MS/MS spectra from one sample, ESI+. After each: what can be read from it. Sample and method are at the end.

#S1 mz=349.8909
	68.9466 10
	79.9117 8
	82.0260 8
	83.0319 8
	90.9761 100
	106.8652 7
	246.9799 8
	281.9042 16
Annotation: Likely inorganic or metal-containing ion. It comes off at 532 s. CE 35.

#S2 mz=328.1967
	70.0647 100 <C4H8N+>
	75.0257 20
	93.0361 23
	98.9836 37
	112.0752 35 <C6H10NO+>
	127.0860 46 <C6H11N2O+>
	129.1014 34 <C6H13N2O+>
	186.0771 18 <C11H10N2O+•>
	226.1178 25 <C10H16N3O3+>
	304.2295 21
Annotation: Tentative composition C14H26N5O4+. The spectrum may be mixed. It comes off at 523 s. CE 35.

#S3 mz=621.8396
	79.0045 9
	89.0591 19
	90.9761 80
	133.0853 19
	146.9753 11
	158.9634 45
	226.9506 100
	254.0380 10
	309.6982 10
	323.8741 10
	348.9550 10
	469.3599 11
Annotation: Likely inorganic or metal-containing ion. It comes off at 534 s. CE 35.

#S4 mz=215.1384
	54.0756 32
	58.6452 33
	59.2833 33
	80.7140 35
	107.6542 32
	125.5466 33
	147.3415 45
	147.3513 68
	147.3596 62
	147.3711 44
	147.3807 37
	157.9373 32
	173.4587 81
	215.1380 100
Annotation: Composition C10H19N2O3+; not identified further. A better scan would help confirm this. Much of the strong signal is not assigned to this ion. It comes off at 521 s. CE 35.

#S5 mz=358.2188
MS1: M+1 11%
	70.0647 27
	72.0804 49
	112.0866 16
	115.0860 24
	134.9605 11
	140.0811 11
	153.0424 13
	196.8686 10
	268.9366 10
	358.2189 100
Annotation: Unassigned. It comes off at 532 s. CE 35.

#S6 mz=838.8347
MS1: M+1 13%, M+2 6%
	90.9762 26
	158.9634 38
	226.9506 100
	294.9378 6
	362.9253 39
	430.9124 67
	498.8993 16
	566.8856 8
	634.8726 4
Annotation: Reads as salt cluster ion (C12H8O20F6Na11+). A better scan would help confirm this. It comes off at 534 s. CE 35.

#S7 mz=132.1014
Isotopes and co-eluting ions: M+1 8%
	62.4462 4
	69.0695 12 <C5H9+ loss of CH5NO2>
	86.0960 100 <C5H12N+ loss of CH2O2>
Annotation: Ion C6H14NO2+, likely [M+H]+ of C6H13NO2; structure open. Likely class: Carboxylic acids and derivatives. It comes off at 519 s. CE 35.
Structure candidates for C6H13NO2 [M+H]+, most likely first: Isoleucine, CCC(C)C(N)C(=O)O: 21%; Leucine, CC(C)CC(N)C(=O)O: 17%; Norleucine, CCCCC(N)C(=O)O: 5%; other: 57%

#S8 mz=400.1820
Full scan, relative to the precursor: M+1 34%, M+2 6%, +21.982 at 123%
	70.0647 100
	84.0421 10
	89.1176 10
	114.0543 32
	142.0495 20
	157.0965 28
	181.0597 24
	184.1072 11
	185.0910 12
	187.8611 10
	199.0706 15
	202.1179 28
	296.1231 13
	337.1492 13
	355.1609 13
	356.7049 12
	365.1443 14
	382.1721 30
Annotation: Losses from the precursor: H2O + NH3 to 365.1443, CH3NO to 355.1609. It comes off at 527 s. CE 35.

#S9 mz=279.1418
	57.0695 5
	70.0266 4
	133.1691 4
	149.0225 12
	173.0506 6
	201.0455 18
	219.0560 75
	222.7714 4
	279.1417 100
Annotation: Composition C11H20N4NaO3+; not identified further. Another ion of the same compound would help confirm this. The spectrum may be mixed. It comes off at 527 s. CE 35.

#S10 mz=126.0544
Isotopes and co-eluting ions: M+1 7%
	52.0222 3
	53.0383 14 <C4H5+ loss of C2H3NO2>
	54.0336 6 <C3H4N+ loss of C3H4O2>
	55.0175 3 <C3H3O+ loss of C3H5NO>
	55.0539 3 <C4H7+ loss of C2HNO2>
	56.0492 7 <C3H6N+ loss of C3H2O2>
	56.9644 18
	70.0645 2 <C4H8N+ loss of C2O2>
	71.0123 11 <C3H3O2+ loss of C3H5N>
	80.0490 11 <C5H6N+ loss of CH2O2>
	81.0330 10 <C5H5O+ loss of CH3NO>
	84.9593 34
	98.0595 3 <C5H8NO+ loss of CO>
	102.9697 7
	108.0439 12 <C6H6NO+ loss of H2O>
	109.0279 3 <C6H5O2+ loss of NH3>
	120.9802 3
	126.0543 100 <C6H8NO2+ precursor>
Annotation: Composition C6H8NO2+; not identified further. May be an in-source fragment. It comes off at 530 s. CE 35.

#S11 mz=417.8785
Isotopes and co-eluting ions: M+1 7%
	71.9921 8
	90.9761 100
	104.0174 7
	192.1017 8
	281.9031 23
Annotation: Likely inorganic or metal-containing ion. It comes off at 534 s. CE 35.

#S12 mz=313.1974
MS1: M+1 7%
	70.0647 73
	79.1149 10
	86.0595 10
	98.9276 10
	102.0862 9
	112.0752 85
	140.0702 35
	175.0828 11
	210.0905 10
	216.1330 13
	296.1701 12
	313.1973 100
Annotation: Losses from the precursor: NH3 to 296.1701. It comes off at 528 s. CE 35.

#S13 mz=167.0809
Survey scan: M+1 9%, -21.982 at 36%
	56.9644 3
	80.0490 1
	84.9592 17
	95.0598 17 <C5H7N2+ loss of C3H4O2>
	96.0676 2
	102.9697 3
	121.0754 38 <C7H9N2+ loss of CH2O2>
	122.0832 10 <C7H10N2+•>
	139.0859 9 <C7H11N2O+ loss of CO>
	167.0808 100 <C8H11N2O2+ precursor>
Annotation: Tentative composition C8H11N2O2+. It comes off at 522 s. CE 35.
Structure candidates for C8H10N2O2 [M+H]+, most likely first: Cc1cnc2n1C(C(=O)O)CC2: 19%; Cc1cn2c(n1)CCC2C(=O)O: 16%; 5,6,7,8-tetrahydroimidazo[1,2-a]pyridine-5-carboxylic acid, O=C(O)C1CCCc2nccn21: 5%; other: 60%

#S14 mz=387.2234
	70.0647 100 <C4H8N+>
	96.9814 15
	171.1129 19 <C8H15N2O2+>
	199.1065 26 <C9H15N2O3+>
	220.9813 16
	229.1534 23 <C11H21N2O3+>
	266.1769 19
	336.0472 18
	360.1868 19
Annotation: Ion C17H31N4O6+, likely [M+H]+ of C17H30N4O6; structure open. A better scan would help confirm this. It comes off at 529 s. CE 35.

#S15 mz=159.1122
	60.0346 14
	70.0648 19 <C4H8N+ loss of C3H7NO2>
	83.0369 15
	88.0752 100 <C4H10NO+ loss of C3H5NO>
	93.8591 13
	105.9238 13
	159.1124 17 <C7H15N2O2+ precursor>
Annotation: Ion C7H15N2O2+, likely [M+H]+ of C7H14N2O2; structure open. It comes off at 523 s. CE 35.
Structure candidates for C7H14N2O2 [M+H]+, most likely first: 3-amino-1-morpholin-4-ylpropan-1-one, NCCC(=O)N1CCOCC1: 10%; 2-amino-N-methyl-N-(2-oxopropyl)propanamide, CC(=O)CN(C)C(=O)C(C)N: 4%; N-ethylmorpholine-4-carboxamide, CCNC(=O)N1CCOCC1: 3%; other: 83%

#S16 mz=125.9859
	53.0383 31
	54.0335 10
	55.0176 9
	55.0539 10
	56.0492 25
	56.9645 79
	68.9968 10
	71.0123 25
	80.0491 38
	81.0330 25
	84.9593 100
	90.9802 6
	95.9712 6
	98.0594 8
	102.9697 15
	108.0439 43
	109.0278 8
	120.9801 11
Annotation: Unassigned. The spectrum may be mixed. It comes off at 528 s. CE 35.

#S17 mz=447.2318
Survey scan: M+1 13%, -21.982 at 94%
	67.9431 3
	84.8720 3
	285.1993 3 <C10H26N6NaO2+>
	291.1411 11 <C12H20N4NaO3+>
	319.1736 4
	348.1632 14 <C14H23N5NaO4+ loss of C5H9NO>
	373.4441 4
	418.1402 3
	447.2315 100 <C19H32N6NaO5+ precursor>
Annotation: Ion C19H32N6NaO5+, likely [M+Na]+ of C19H32N6O5; structure open. Another ion of the same compound would help confirm this. It comes off at 526 s. CE 35.

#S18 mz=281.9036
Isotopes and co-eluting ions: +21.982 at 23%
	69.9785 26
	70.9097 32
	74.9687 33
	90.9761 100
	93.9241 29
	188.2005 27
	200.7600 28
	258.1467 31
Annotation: Likely inorganic or metal-containing ion. It comes off at 531 s. CE 35.

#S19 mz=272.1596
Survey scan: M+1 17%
	70.0647 100 <C4H8N+>
	72.0803 8 <C4H10N+>
	169.1329 33 <C9H17N2O+>
	175.1067 5 <C7H15N2O3+ loss of C5H7NO>
	197.1277 8 <C10H17N2O2+ loss of C2H5NO2>
	245.1153 3
	272.1595 4 <C12H22N3O4+ precursor>
Annotation: Likely Pro-Val-Gly, CC(C)C(NC(=O)C1CCCN1)C(=O)NCC(=O)O or a close isomer (C12H21N3O4, [M+H]+). It comes off at 531 s. CE 35.
Structure candidates for C12H21N3O4 [M+H]+, most likely first: Pro-Val-Gly, CC(C)C(NC(=O)C1CCCN1)C(=O)NCC(=O)O: 80%; other: 20%

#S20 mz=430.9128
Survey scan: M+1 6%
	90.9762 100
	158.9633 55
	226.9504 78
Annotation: Reads as salt cluster ion (C6H6O12Na7+). It comes off at 533 s. CE 35.

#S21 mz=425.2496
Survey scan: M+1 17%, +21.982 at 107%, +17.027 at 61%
	65.0612 17
	70.0647 100 <C4H8N+>
	74.0282 21
	79.1039 18
	128.1424 17 <C8H18N+>
	129.1017 66 <C6H13N2O+>
	191.9774 19
	209.1779 20
	226.1179 58 <C10H16N3O3+>
	269.1604 40
	297.1543 38 <C13H21N4O4+>
	297.1918 27 <C16H27NO4+•>
	354.1759 54 <C15H24N5O5+ loss of C4H9N>
	425.2505 49 <C19H33N6O5+ precursor>
Annotation: Ion C19H33N6O5+, likely [M+H]+ of C19H32N6O5; structure open. A better scan would help confirm this. It comes off at 526 s. CE 35.

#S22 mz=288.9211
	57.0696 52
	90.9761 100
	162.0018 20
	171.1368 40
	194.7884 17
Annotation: Unassigned. It comes off at 530 s. CE 35.

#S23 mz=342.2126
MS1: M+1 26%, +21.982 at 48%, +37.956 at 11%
	70.0647 100 <C4H8N+>
	87.0195 13
	94.8884 14
	115.0856 14 <C5H11N2O+>
	127.0862 15 <C6H11N2O+>
	130.9786 13
	155.0809 14 <C7H11N2O2+>
	169.1329 40 <C9H17N2O+>
	181.9117 15
	182.1586 14
	186.1227 20 <C8H16N3O2+>
	226.1187 20 <C12H18O4+•>
	238.2938 14
	271.0107 15
	282.0965 16
	286.0761 16
	297.1907 27 <C14H25N4O3+ loss of CH3NO>
	326.9117 13
Annotation: Ion C15H28N5O4+, likely [M+H]+ of C15H27N5O4; structure open. A better scan would help confirm this. It comes off at 521 s. CE 35.

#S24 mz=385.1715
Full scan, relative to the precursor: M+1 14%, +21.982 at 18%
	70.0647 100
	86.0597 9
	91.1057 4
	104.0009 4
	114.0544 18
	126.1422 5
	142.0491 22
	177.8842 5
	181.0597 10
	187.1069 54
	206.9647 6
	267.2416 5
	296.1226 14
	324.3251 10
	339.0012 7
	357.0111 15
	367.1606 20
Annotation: Tentative formulas, best first: C16H25N4O7+, score 0.13. Losses from the precursor: H2O to 367.1606. It comes off at 522 s. CE 35.

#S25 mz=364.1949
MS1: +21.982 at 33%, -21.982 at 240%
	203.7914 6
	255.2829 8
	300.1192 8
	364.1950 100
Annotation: Composition C15H27N5NaO4+; not identified further. Another ion of the same compound would help confirm this. It comes off at 519 s. CE 35.

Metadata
Source: Homo sapiens
MS platform: Obitrap ID-X Tribrid
Clinical group: deceased body donor
Method: HILIC, positive ESI, metabolomics
Material: tibial bone
Decomposition stage: Fresh
Time: 2-10 days (fresh, pre-placement)
Title: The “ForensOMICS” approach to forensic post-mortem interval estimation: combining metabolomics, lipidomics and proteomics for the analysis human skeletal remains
